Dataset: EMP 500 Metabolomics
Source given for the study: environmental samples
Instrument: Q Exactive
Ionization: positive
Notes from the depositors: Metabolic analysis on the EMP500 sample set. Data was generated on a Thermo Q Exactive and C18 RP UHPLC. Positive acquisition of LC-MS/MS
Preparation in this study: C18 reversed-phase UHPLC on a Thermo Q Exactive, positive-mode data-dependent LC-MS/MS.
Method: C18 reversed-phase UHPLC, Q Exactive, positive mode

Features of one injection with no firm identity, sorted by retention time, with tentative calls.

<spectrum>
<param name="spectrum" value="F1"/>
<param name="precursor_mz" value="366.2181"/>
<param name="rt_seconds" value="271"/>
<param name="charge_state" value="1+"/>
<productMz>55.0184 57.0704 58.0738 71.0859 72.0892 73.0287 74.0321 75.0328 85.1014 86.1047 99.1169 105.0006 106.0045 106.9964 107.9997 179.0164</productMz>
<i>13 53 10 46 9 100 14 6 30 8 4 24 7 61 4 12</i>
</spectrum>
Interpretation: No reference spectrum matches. No formula scored well. Low-mass fragments fit 85.1014 C6H13+, 73.0287 C3H5O2+, 71.0859 C5H11+, 57.0704 C4H9+, 55.0184 C3H3O+.

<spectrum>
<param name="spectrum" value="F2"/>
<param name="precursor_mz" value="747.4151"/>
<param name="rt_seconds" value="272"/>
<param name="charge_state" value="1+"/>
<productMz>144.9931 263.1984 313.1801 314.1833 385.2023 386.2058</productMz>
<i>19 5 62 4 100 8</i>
<annotation>"C3H6NaO3S+" "C15H28NaO2+" "" "" "" ""</annotation>
</spectrum>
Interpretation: Tentative composition C36H68NaO10S2+.

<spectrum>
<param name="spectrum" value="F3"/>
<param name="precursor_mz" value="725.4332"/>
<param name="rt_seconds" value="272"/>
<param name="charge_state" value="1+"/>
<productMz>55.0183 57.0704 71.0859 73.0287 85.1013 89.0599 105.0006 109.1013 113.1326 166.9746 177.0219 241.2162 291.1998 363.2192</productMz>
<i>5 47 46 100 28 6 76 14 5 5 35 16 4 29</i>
<annotation>"C3H3O+" "C4H9+" "C5H11+" "C3H5O2+" "C6H13+" "" "C3H5O2S+" "C8H13+" "C8H17+" "" "C6H9O4S+" "C15H29O2+" "C15H31O3S+" ""</annotation>
</spectrum>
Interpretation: Tentative composition C36H69O10S2+. This ion alone may not settle the call.

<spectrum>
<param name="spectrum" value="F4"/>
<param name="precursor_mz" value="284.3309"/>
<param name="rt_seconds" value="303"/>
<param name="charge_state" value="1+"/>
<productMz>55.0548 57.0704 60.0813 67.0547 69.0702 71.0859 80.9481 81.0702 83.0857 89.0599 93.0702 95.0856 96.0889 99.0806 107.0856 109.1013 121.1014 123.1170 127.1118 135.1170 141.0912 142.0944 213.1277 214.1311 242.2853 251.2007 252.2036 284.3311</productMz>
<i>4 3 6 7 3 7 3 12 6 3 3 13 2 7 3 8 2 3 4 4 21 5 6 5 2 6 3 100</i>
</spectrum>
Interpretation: The ion is C19H42N+. This scan alone may not settle the call.

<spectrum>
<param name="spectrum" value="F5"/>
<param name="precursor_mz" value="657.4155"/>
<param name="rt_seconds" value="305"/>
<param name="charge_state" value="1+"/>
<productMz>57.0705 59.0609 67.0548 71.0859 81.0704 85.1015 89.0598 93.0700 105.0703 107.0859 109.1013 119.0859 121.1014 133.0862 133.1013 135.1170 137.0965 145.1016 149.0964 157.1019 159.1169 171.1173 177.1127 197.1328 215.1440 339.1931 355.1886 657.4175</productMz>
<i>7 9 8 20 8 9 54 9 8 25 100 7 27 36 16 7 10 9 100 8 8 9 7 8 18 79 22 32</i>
<annotation>"C4H9+" "" "C5H7+" "C5H11+" "C6H9+" "C6H13+" "" "C7H9+" "C8H9+" "C8H11+" "C8H13+" "C9H11+" "C9H13+" "" "C10H13+" "C10H15+" "C9H13O+" "C11H13+" "C10H13O+" "C12H13+" "C12H15+" "C13H15+" "" "C15H17+" "C15H19O+" "" "" "C42H57O6+ precursor"</annotation>
</spectrum>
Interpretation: Tentative composition C42H57O6+.
Ranked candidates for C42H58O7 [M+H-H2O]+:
CC(=O)OC1CC(C)(C)C(=C=CC(=CC=CC(C)=CC=CC=C(C)C=CC=C(C)C(=O)CC23OC2(C)CC(O)CC3(C)C)CO)C(C)(O)C1: 0.15
other: 0.85

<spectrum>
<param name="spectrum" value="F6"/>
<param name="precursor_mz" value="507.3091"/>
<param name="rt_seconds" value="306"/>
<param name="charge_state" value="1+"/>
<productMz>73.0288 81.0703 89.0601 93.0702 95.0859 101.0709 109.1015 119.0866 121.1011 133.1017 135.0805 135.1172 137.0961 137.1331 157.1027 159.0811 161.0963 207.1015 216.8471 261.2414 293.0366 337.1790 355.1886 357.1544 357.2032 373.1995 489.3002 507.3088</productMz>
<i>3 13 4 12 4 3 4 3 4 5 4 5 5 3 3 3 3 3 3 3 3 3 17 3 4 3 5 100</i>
<annotation>"C3H5O2+" "C6H9+" "" "C7H9+" "C7H11+" "" "C8H13+" "C9H11+" "C9H13+" "C10H13+" "C9H11O+" "C10H15+" "C9H13O+" "C10H17+" "" "C11H11O+" "C11H13O+" "C12H15O3+" "" "" "" "" "C20H28NaO4+" "" "C20H30NaO4+" "C20H30NaO5+" "C30H42NaO4+" "C30H44NaO5+ precursor"</annotation>
</spectrum>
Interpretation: Likely formula C30H44O5 ([M+Na]+, ion C30H44NaO5+). This ion alone may not settle the call.

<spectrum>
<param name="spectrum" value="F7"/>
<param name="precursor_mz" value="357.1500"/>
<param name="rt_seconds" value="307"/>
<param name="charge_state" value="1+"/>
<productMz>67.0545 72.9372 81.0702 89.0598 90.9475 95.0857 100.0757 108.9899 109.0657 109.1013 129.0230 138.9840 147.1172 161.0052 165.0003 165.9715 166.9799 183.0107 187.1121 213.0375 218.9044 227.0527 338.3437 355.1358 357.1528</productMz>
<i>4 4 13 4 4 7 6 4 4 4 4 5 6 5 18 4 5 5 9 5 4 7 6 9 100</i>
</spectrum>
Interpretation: Likely iron adduct ion: FeC17H32NOCl+. This scan alone may not settle the call.

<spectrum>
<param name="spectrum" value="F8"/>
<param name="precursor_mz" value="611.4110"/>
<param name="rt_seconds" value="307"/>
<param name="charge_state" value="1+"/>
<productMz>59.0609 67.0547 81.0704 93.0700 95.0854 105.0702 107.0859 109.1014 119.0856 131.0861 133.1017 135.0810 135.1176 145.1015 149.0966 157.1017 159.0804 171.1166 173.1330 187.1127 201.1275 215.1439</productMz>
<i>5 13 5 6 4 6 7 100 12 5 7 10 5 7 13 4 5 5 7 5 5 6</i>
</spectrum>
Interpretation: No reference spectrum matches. Formula candidates: C41H55O4+ 0.40. Low-mass fragments fit 173.1330 C13H17+, 171.1166 C13H15+, 149.0966 C10H13O+, 145.1015 C11H13+, 135.1176 C10H15+, 135.0810 C9H11O+, 133.1017 C10H13+, 119.0856 C9H11+, 109.1014 C8H13+, 107.0859 C8H11+, 105.0702 C8H9+, 93.0700 C7H9+, 81.0704 C6H9+, 67.0547 C5H7+, 59.0609 C2H7N2+.

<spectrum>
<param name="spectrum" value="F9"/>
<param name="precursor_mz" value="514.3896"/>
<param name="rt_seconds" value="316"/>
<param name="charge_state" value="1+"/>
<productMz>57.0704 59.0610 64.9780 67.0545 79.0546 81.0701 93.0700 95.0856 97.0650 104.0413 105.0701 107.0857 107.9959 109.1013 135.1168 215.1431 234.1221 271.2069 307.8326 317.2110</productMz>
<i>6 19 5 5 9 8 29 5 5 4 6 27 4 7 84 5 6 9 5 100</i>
<annotation>"C4H9+" "" "" "C5H7+" "C6H7+" "C6H9+" "C7H9+" "C7H11+" "C6H9O+" "" "C8H9+" "C8H11+" "" "C8H13+" "C10H15+" "C15H19O+" "" "C19H27O+" "" "C20H29O3+"</annotation>
</spectrum>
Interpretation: Tentative composition C32H52NO4+.

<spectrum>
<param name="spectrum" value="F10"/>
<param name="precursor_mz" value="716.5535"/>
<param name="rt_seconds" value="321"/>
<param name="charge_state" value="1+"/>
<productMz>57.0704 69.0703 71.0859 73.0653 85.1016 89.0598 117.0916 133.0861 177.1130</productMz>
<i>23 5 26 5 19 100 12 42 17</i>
<annotation>"C4H9+" "C5H9+" "C5H11+" "C4H9O+" "C6H13+" "C4H9O2+" "C6H13O2+" "C6H13O3+" "C8H17O4+"</annotation>
</spectrum>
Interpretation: Tentatively CCCCCCCCCCCCCCOCCOCCOCCOCCOCCOCCOCCOCCOCCOCCOCCO or a related isomer (C36H74O12, [M+NH4]+).
Ranked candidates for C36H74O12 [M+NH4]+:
CCCCCCCCCCCCCCOCCOCCOCCOCCOCCOCCOCCOCCOCCOCCOCCO: 0.56
other: 0.44

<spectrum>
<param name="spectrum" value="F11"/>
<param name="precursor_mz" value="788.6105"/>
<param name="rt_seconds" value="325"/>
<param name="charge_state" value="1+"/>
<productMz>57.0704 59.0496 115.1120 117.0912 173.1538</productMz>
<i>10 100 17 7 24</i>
<annotation>"C4H9+" "C3H7O+" "C7H15O+" "C6H13O2+" "C10H21O2+"</annotation>
</spectrum>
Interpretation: Likely formula C40H82O13 ([M+NH4]+, ion C40H86NO13+).
Ranked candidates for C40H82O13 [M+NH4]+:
CCCCOCC(C)OCC(C)OCC(C)OCC(C)OCC(C)OCC(C)OCC(C)OCC(C)OCC(C)OCC(C)OCC(C)OCC(C)O: 0.40
CCCCOC(C)COC(C)COC(C)COC(C)COC(C)COC(C)COC(C)COC(C)COC(C)COC(C)COC(C)COC(C)CO: 0.26
other: 0.34

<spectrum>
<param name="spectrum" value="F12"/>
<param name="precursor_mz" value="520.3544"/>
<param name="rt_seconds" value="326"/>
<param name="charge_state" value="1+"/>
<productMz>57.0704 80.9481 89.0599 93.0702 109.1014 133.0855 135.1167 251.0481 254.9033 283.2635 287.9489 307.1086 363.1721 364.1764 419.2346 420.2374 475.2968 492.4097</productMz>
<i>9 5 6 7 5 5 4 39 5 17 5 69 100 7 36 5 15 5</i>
<annotation>"C4H9+" "" "" "C7H9+" "C8H13+" "" "C10H15+" "C12H12O4P+" "" "" "" "C16H20O4P+" "C20H28O4P+" "" "C24H36O4P+" "" "C28H44O4P+" ""</annotation>
</spectrum>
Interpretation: [M+NH4]+ of C30H47O4P; best candidate, uncertain: bis(2,4-ditert-butylphenyl) ethyl phosphate, CCOP(=O)(Oc1ccc(C(C)(C)C)cc1C(C)(C)C)Oc1ccc(C(C)(C)C)cc1C(C)(C)C.
Ranked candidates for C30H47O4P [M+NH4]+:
bis(2,4-ditert-butylphenyl) ethyl phosphate, CCOP(=O)(Oc1ccc(C(C)(C)C)cc1C(C)(C)C)Oc1ccc(C(C)(C)C)cc1C(C)(C)C: 0.64
other: 0.36

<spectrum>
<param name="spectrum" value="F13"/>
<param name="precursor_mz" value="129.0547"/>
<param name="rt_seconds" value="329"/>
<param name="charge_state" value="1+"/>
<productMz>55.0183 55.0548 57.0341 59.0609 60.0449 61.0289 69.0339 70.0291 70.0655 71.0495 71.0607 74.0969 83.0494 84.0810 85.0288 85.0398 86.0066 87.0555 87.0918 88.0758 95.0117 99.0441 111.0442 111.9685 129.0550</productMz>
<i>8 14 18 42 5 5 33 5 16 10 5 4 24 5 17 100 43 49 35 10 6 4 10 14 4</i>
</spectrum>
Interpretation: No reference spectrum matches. No formula scored well. Losses from the precursor: CH2O2 to 83.0494, C2H4O2 to 69.0339, C2H2O3 to 55.0548. Low-mass fragments fit 111.0442 C6H7O2+, 87.0555 C3H7N2O+, 85.0398 C3H5N2O+, 85.0288 C4H5O2+, 83.0494 C5H7O+, 71.0607 C3H7N2+, 71.0495 C4H7O+, 69.0339 C4H5O+, 59.0609 C2H7N2+, 57.0341 C3H5O+, 55.0548 C4H7+, 55.0183 C3H3O+.

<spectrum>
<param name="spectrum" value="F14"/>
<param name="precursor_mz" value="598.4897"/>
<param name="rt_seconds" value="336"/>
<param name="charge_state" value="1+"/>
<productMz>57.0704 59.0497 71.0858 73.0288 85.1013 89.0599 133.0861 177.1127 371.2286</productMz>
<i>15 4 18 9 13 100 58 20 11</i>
<annotation>"C4H9+" "C3H7O+" "C5H11+" "C3H5O2+" "C6H13+" "" "" "" "C16H35O9+"</annotation>
</spectrum>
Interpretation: Tentatively CCCCCCCCCCCCCCCOCCOCCOCCOCCOCCOCCOCCOCCO or a related isomer (C31H64O9, [M+NH4]+).
Ranked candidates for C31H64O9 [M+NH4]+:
CCCCCCCCCCCCCCCOCCOCCOCCOCCOCCOCCOCCOCCO: 0.63
other: 0.37

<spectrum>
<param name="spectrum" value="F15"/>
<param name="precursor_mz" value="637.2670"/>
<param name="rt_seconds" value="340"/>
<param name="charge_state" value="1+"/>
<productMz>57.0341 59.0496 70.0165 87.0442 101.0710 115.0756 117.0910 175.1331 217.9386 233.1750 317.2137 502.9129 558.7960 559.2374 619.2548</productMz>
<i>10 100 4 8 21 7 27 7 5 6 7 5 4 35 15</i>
<annotation>"C3H5O+" "C3H7O+" "" "C4H7O2+" "C4H9N2O+" "C6H11O2+" "C6H13O2+" "C9H19O3+" "" "C12H25O4+" "" "" "" "C34H31N4O4+" "C36H35N4O6+"</annotation>
</spectrum>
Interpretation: Tentative composition C36H37N4O7+. This ion alone may not settle the call.

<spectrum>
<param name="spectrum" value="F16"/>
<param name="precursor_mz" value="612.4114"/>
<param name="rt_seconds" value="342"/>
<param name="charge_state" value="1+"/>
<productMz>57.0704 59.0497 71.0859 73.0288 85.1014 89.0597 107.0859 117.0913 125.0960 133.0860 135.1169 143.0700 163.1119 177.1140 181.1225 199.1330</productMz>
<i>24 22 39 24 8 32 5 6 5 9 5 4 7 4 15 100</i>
<annotation>"C4H9+" "C3H7O+" "C5H11+" "C3H5O2+" "C6H13+" "" "C8H11+" "C6H13O2+" "C8H13O+" "" "C10H15+" "C7H11O3+" "C11H15O+" "" "C11H17O2+" "C11H19O3+"</annotation>
</spectrum>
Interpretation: Likely formula C33H54O9 ([M+NH4]+, ion C33H58NO9+). This scan alone may not settle the call.
Ranked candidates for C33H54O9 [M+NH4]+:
CCC1CC2CCC(O2)C(C)C(=O)OC(CC)CC2CCC(O2)C(C)C(=O)OC(CC)CC2CCC(O2)C(C)C(=O)O1 (in silico): 0.13
other: 0.87

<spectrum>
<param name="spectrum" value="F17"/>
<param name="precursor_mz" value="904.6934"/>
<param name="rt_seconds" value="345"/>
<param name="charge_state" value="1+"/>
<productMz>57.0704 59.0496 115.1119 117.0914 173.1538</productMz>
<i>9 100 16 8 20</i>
<annotation>"C4H9+" "C3H7O+" "C7H15O+" "C6H13O2+" "C10H21O2+"</annotation>
</spectrum>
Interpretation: Tentative composition C46H98NO15+.
Ranked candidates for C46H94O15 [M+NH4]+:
CCCCOCC(C)OCC(C)OCC(C)OCC(C)OCC(C)OCC(C)OCC(C)OCC(C)OCC(C)OCC(C)OCC(C)OCC(C)OCC(C)OCC(C)O: 0.30
CCCCOC(C)COC(C)COC(C)COC(C)COC(C)COC(C)COC(C)COC(C)COC(C)COC(C)COC(C)COC(C)COC(C)COC(C)CO: 0.16
other: 0.54

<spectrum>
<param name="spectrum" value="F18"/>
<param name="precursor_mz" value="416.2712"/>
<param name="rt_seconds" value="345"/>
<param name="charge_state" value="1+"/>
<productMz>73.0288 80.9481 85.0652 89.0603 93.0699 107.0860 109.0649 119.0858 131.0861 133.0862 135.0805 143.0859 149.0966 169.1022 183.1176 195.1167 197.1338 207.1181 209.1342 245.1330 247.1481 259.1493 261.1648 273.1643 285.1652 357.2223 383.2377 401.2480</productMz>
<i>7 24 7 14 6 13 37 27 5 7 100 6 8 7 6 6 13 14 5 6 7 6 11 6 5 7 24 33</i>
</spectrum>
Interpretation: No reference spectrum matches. No formula scored well. Low-mass fragments fit 169.1022 C13H13+, 149.0966 C10H13O+, 143.0859 C11H11+, 135.0805 C9H11O+, 133.0862 C6H13O3+, 131.0861 C10H11+, 119.0858 C9H11+, 109.0649 C7H9O+, 107.0860 C8H11+, 93.0699 C7H9+, 89.0603 C4H9O2+, 85.0652 C5H9O+, 73.0288 C3H5O2+.

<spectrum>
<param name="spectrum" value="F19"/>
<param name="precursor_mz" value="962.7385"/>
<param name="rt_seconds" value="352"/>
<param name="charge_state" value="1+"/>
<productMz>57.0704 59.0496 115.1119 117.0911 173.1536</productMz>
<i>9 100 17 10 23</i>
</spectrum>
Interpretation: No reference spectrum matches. No formula scored well. Low-mass fragments fit 117.0911 C6H13O2+, 115.1119 C7H15O+, 59.0496 C3H7O+, 57.0704 C4H9+.
